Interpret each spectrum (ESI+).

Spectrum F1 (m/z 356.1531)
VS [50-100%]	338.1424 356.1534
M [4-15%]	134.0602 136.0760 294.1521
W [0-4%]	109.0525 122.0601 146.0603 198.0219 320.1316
Mass differences fit H2O to 338.1424. Fragments with one fitting formula: 136.0760 C8H10NO+. Tentative formulas, best first: C17H26NO5S+ (100% of fragment height). If right, neutral C17H25NO5S, [M+H]+. Elutes at 9.6 min.

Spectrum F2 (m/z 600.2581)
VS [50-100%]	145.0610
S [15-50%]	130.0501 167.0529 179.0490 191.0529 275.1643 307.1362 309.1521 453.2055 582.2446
Ion C27H42N3O10S+, likely [M+H]+ of C27H41N3O10S; structure open. Confidence 0.71. Elutes at 9.6 min.

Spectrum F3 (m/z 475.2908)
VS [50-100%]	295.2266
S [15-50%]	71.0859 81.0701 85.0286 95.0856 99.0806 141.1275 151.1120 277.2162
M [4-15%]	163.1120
Mass differences fit C6H12O6 to 295.2266. Best ion formula, uncertain: C24H43O9+. Confidence 0.76. Elutes at 9.6 min.

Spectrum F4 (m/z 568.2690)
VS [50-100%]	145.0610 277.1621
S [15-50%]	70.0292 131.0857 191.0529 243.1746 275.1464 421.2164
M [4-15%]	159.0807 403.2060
Fragments with one fitting formula: 145.0610 C5H9N2O3+, 131.0857 C10H11+, 70.0292 C3H4NO+. Tentative formulas, best first: C27H42N3O8S+ (100% of fragment height). Elutes at 9.7 min.

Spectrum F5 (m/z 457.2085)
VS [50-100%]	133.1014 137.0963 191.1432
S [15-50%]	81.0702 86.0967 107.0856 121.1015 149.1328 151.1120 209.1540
Mass differences fit C12H20O10 to 133.1014. Fragments with one fitting formula: 151.1120 C10H15O+, 137.0963 C9H13O+, 133.1014 C10H13+. Tentative formulas, best first: C23H29N4O6+ (100% of fragment height). Elutes at 9.7 min.

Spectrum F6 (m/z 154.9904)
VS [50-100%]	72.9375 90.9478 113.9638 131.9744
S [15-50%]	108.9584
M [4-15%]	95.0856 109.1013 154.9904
Likely inorganic or metal-containing ion. Confidence 0.80. Elutes at 9.8 min.

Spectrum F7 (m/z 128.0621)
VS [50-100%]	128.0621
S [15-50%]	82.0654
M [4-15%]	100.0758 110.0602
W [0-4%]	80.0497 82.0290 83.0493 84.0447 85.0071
Unknown. Elutes at 9.8 min.

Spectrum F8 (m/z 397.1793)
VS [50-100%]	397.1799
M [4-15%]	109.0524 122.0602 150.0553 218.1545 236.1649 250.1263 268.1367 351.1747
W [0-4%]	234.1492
Mass differences fit CH2O2 to 351.1747, C5H7NO3 to 268.1367. Fragments with one fitting formula: 122.0602 C7H8NO+. Tentative formulas, best first: C19H29N2O5S+ (100% of fragment height). If right, neutral C19H28N2O5S, [M+H]+. Elutes at 9.8 min.

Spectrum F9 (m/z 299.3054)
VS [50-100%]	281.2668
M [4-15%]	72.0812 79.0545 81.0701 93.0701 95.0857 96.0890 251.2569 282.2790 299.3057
Mass differences fit NH3 to 282.2790. Ion C18H39N2O+, likely [M+H]+ of C18H38N2O; structure open. Much of the strong signal is not assigned to this ion. Elutes at 9.8 min.

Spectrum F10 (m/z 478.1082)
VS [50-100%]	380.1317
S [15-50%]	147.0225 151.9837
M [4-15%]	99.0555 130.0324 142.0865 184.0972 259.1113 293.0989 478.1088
Mass differences fit H3PO4 to 380.1317. Fragments with one fitting formula: 142.0865 C7H12NO2+, 99.0555 C4H7N2O+. Elutes at 9.8 min.

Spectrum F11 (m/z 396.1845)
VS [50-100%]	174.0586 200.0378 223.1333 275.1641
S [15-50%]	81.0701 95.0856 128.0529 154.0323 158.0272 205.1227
Ion C20H30NO5S+, likely [M+H]+ of C20H29NO5S; structure open. Confidence 0.76. Elutes at 9.9 min.
Possible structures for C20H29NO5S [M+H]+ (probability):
- 0.45 latrunculin B, CC1=CC(=O)OC2CC(CCC(C)C=CCC1)OC(O)(C1CSC(=O)N1)C2
- 0.05 COc1ccc(S(=O)(=O)NCC2C=C(C)C(CC(=O)O)CC2C(C)C)cc1
- 0.05 COC1(C2CSC(=O)N2)CC2CC(CCCC=CCCC(C)=CC(=O)O2)O1
- 0.45 other

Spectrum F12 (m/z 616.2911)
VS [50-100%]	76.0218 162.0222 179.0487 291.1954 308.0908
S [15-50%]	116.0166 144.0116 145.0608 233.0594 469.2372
Best ion formula, uncertain: C28H46N3O10S+. A better scan would help confirm this. Confidence 0.71. Elutes at 9.9 min.

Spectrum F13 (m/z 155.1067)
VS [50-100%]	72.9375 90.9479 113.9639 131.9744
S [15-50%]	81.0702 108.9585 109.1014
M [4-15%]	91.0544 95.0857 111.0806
Mass differences fit CH2O2 to 109.1014. Ion C9H15O2+, likely [M+H]+ of C9H14O2; structure open. Much of the strong signal is not assigned to this ion. Elutes at 9.9 min.

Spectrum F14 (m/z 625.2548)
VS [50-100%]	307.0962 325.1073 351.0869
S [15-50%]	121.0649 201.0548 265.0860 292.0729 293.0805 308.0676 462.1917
[M+H]+ of C36H36N2O8; best candidate, uncertain: Grossamide or its isomer, COc1cc(C2Oc3c(OC)cc(C=CC(=O)NCCc4ccc(O)cc4)cc3C2C(=O)NCCc2ccc(O)cc2)ccc1O. Confidence 0.54. Elutes at 9.9 min.
Possible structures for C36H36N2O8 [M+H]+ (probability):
- 0.54 Grossamide or its isomer, COc1cc(C2Oc3c(OC)cc(C=CC(=O)NCCc4ccc(O)cc4)cc3C2C(=O)NCCc2ccc(O)cc2)ccc1O
- 0.03 COc1cc(C=C(C(=O)NCCc2ccc(O)cc2)C(=Cc2ccc(O)c(OC)c2)C(=O)NCCc2ccc(O)cc2)ccc1O
- 0.43 other

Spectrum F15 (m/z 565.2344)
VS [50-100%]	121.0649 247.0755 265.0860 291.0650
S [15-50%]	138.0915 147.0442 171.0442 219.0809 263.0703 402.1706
[M+H]+ of C34H32N2O6; best candidate, uncertain: O=C(C=Cc1ccc2c(c1)C(C(=O)NCCc1ccc(O)cc1)C(c1ccc(O)cc1)O2)NCCc1ccc(O)cc1. Likely class: 2-arylbenzofuran flavonoids. Confidence 0.69. Elutes at 9.9 min.
Possible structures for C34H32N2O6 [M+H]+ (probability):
- 0.69 O=C(C=Cc1ccc2c(c1)C(C(=O)NCCc1ccc(O)cc1)C(c1ccc(O)cc1)O2)NCCc1ccc(O)cc1
- 0.31 other

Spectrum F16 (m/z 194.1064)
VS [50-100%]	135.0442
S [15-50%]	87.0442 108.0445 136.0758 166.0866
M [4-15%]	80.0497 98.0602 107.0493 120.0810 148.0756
Not annotated. Elutes at 9.9 min.

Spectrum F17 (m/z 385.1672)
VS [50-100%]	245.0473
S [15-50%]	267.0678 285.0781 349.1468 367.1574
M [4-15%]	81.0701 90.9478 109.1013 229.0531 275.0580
Reads as iron adduct ion (FeC18H33O5+). Confidence 0.66. Elutes at 9.9 min.

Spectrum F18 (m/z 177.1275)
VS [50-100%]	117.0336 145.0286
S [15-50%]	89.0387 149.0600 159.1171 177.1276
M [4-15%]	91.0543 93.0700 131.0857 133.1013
Mass differences fit H2O to 159.1171. Composition C12H17O+; not identified further. Much of the strong signal is not assigned to this ion. Elutes at 9.9 min.

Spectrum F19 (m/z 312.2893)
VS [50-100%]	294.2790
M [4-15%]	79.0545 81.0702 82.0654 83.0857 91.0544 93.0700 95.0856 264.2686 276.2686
Mass differences fit H2O to 294.2790. Tentatively the lipid SPB 19:2;O2 (C19H37NO2, [M+H]+). Confidence 0.83. Elutes at 10.0 min.

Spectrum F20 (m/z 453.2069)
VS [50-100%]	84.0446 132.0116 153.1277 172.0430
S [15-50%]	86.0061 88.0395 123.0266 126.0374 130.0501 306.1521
Fragments with one fitting formula: 153.1277 C10H17O+, 88.0395 C3H6NO2+, 84.0446 C4H6NO+. Tentative formulas, best first: C22H33N2O6S+ (97% of fragment height). Elutes at 10.0 min.

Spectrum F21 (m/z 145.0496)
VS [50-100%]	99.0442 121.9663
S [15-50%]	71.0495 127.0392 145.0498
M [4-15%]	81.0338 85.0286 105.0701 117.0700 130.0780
Mass differences fit H2O to 127.0392, CH2O2 to 99.0442, C2H4O2 to 85.0286, C2H2O3 to 71.0495. Composition C6H9O4+; not identified further. Confidence 1.00. Elutes at 10.0 min.

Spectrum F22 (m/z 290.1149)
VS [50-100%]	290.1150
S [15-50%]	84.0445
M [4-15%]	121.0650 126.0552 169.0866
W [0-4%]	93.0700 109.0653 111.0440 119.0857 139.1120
[M+Na]+ of C17H17NO2; best candidate, uncertain: N-trans-cinnamoyltyramine, O=C(C=Cc1ccccc1)NCCc1ccc(O)cc1. Likely class: Cinnamic acids and derivatives. This ion alone may not settle the call. Confidence 0.67. Elutes at 10.0 min.

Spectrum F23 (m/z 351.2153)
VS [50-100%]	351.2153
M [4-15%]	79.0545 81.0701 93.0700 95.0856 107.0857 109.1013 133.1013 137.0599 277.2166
Best ion formula, uncertain: C20H31O5+. Confidence 0.80. Elutes at 10.1 min.

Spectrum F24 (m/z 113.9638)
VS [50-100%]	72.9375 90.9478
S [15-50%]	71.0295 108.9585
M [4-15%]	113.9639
Reads as iron adduct ion (FeC2H4NO+). Confidence 0.97. Elutes at 10.1 min.

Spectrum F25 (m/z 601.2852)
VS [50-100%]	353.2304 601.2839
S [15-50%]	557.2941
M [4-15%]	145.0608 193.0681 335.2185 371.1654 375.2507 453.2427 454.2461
Mass differences fit CO2 to 557.2941. Best ion formula, uncertain: C27H46NaO13+. Confidence 0.66. Elutes at 10.2 min.

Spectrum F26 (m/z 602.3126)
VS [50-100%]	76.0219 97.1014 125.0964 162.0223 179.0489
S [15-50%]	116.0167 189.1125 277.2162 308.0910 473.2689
Mass differences fit C5H7NO3 to 473.2689. Ion C28H48N3O9S+, likely [M+H]+ of C28H47N3O9S; structure open. Likely class: Carboxylic acids and derivatives. Confidence 0.81. Elutes at 10.3 min.

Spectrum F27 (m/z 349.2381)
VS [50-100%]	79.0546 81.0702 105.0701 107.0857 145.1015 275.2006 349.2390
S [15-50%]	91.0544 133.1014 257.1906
Tentatively the lipid MG 18:4;O (C21H34O5, [M+H-H2O]+). Confidence 0.58. Elutes at 10.4 min.

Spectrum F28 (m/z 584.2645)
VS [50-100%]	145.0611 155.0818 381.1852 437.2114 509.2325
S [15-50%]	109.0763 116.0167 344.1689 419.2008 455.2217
Mass differences fit C2H5NO2 to 509.2325, C5H7NO3 to 455.2217, C8H13NO5 to 381.1852. Best ion formula, uncertain: C27H42N3O9S+. This ion alone may not settle the call. Confidence 0.55. Elutes at 10.5 min.

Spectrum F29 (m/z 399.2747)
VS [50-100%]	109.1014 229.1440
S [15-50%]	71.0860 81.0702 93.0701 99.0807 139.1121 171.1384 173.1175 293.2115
Ion C22H39O6+, likely [M+H]+ of C22H38O6; structure open. Confidence 0.73. Elutes at 10.5 min.

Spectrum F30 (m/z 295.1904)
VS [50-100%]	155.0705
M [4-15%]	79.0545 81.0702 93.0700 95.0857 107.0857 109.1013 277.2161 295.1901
Ion C17H27O4+, likely [M+H]+ of C17H26O4; structure open. Confidence 0.82. Elutes at 10.5 min.

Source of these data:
Species: Solanum lycopersicum
Instrument: Q Exactive
Study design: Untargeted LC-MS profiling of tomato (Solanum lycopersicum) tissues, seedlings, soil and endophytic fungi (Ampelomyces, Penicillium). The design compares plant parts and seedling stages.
Material: Skin
Extract: methanol-water (1:1)
Method: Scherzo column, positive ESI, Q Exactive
Dataset: Tomato Endophyte Positive Mode
